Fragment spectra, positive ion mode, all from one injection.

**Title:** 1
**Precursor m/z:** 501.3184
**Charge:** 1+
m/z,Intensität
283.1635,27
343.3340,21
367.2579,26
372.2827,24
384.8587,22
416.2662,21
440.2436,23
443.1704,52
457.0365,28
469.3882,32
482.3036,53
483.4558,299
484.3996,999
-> Ion formula C25H45N2O8+; adduct and structure open. This ion alone may not settle the call. Much of the strong signal is not assigned to this ion. RT 4.4 min.

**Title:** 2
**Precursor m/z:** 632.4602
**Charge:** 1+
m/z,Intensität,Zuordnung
113.1330,93,C8H17+
117.0914,136,C6H13O2+
131.0706,30,
133.0864,999,C6H13O3+
157.1595,85,C10H21O+
175.0967,41,C8H15O4+
177.1127,345,C8H17O4+
201.1864,98,C12H25O2+
221.1392,48,C10H21O5+
245.2122,58,C14H29O3+
325.2703,40,
391.2777,30,
443.3565,28,
585.9066,28,
-> [M+NH4]+ of C30H62O12; best candidate, uncertain: CCCCCCCCOCCOCCOCCOCCOCCOCCOCCOCCOCCOCCOCCO. Class: Organooxygen compounds. RT 4.3 min.
Structure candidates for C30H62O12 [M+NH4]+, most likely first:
CCCCCCCCOCCOCCOCCOCCOCCOCCOCCOCCOCCOCCOCCO (0.65)
something else (0.35)

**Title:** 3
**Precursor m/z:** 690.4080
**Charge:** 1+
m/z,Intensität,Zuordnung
101.0600,177,C5H9O2+
111.0443,433,C6H7O2+
129.0552,492,C6H9O3+
155.0706,461,C8H11O3+
173.0813,999,C8H13O4+
211.1334,512,C12H19O3+
217.1081,421,C10H17O5+
229.1441,226,C12H21O4+
255.1603,572,C14H23O4+
345.1560,220,C16H25O8+
401.2184,655,C20H33O8+
445.2453,423,C22H37O9+
573.2915,208,C28H45O12+
673.3806,918,C34H57O13+
-> Ion C34H60NO13+, likely [M+NH4]+ of C34H56O13; structure open. Class: Carboxylic acids and derivatives. RT 4.5 min.

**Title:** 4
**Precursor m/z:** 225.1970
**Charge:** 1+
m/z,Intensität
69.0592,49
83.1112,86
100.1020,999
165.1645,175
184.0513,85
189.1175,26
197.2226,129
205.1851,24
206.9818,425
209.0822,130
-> Best ion formula, uncertain: C13H25N2O+. This scan alone may not settle the call. Much of the strong signal is not assigned to this ion. RT 4.4 min.

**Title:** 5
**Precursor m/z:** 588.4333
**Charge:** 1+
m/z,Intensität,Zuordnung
117.0916,66,C6H13O2+
133.0863,999,C6H13O3+
176.8571,67,
177.1119,337,C8H17O4+
201.1857,147,C12H25O2+
210.1668,63,
259.9698,63,
301.8376,67,
388.9850,59,
476.4305,68,
561.8857,62,
578.2581,70,
-> [M+NH4]+ of C28H58O11; best candidate, uncertain: CCCCCCCCOCCOCCOCCOCCOCCOCCOCCOCCOCCOCCO. RT 4.6 min.
Structure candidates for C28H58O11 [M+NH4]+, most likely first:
CCCCCCCCOCCOCCOCCOCCOCCOCCOCCOCCOCCOCCO (0.57)
CCCCC(CC)COCCOCCOCCOCCOCCOCCOCCOCCOCCOCCO (0.05)
something else (0.38)

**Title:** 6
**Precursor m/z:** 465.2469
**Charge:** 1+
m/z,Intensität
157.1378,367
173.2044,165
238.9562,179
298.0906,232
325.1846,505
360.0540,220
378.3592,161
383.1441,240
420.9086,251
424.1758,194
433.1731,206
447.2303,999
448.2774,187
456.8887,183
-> Ion formula C23H38NaO8+; adduct and structure open. This ion alone may not settle the call. Much of the strong signal is not assigned to this ion. RT 4.5 min.

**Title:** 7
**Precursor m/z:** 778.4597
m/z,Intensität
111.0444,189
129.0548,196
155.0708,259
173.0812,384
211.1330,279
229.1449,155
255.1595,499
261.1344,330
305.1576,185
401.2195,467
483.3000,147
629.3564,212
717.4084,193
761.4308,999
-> Fragments with one fitting formula: 155.0708 C8H11O3+, 129.0548 C6H9O3+, 111.0444 C6H7O2+. RT 4.5 min.

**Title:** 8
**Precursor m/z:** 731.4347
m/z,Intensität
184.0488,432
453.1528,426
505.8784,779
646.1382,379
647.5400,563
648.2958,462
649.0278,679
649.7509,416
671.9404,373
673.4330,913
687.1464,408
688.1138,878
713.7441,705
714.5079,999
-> Best ion formula, uncertain: C36H63N2O13+. This ion alone may not settle the call. Much of the strong signal is not assigned to this ion. RT 4.5 min.

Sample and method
Sample origin: Homo sapiens
Acquired on: LTQ Orbitrap Velos
Strain: HEK293T
Treatment: GFP plasmid
Material: cells
Time: 48 h
Study: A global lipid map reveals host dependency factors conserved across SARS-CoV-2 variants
